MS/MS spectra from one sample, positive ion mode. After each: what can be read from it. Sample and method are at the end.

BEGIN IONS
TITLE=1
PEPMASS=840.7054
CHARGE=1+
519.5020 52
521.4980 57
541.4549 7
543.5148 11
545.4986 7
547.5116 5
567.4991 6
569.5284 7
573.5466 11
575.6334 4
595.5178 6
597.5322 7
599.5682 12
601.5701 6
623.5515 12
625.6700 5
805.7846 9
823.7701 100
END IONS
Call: Best ion formula, uncertain: C53H94NO6+. Retention time: 26.1 min.

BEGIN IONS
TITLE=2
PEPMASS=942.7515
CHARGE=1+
337.2861 19
595.5468 5
597.5432 66 C37H73O5+
599.5445 6
621.5671 98
623.5386 80 C42H71O3+
625.5722 4
645.5593 20 C45H73O2+
647.5599 21 C41H75O5+
907.7853 8
925.8024 100
END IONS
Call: Best ion formula, uncertain: C61H100NO6+. This scan alone may not settle the call. Retention time: 26.2 min.

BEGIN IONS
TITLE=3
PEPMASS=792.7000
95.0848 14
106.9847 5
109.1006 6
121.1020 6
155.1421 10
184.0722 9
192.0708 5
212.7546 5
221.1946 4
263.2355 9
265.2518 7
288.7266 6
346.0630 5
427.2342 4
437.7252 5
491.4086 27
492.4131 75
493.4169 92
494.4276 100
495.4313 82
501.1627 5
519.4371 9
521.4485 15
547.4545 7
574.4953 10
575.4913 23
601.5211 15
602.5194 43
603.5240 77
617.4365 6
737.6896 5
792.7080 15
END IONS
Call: Low-mass fragments fit 109.1006 C8H13+, 95.0848 C7H11+. No formula scored well. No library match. Retention time: 26.2 min.

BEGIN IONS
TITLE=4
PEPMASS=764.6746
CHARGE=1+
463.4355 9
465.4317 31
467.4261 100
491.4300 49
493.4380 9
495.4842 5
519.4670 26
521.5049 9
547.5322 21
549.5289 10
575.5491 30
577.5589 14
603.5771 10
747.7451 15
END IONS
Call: Best ion formula, uncertain: C47H90NO6+. This scan alone may not settle the call. Retention time: 26.2 min.

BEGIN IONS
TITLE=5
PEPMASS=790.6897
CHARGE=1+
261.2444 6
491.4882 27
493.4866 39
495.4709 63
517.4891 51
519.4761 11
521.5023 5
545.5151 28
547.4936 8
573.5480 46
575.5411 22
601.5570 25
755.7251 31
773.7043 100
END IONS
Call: Ion formula C49H92NO6+; adduct and structure open. This scan alone may not settle the call. Retention time: 26.3 min.

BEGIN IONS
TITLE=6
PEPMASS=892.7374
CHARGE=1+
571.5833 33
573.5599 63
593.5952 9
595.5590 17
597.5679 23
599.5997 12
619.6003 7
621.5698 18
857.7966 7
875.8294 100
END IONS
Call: Best ion formula, uncertain: C57H98NO6+. This scan alone may not settle the call. Retention time: 26.3 min.

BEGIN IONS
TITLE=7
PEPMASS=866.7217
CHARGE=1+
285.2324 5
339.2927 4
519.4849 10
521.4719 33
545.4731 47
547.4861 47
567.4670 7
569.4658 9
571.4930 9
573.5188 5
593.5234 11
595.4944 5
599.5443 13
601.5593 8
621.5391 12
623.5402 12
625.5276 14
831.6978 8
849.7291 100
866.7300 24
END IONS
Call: Best ion formula, uncertain: C55H96NO6+. Retention time: 26.3 min.

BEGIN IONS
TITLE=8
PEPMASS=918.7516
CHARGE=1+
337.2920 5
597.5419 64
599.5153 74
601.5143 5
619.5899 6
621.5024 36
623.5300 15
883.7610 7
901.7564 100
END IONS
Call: Ion formula C59H100NO6+; adduct and structure open. This scan alone may not settle the call. Retention time: 26.3 min.

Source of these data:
MS platform: LTQ Velos ETD
Run type: pooled QC
Method: LC-MS/MS lipidomics, positive mode
Dataset: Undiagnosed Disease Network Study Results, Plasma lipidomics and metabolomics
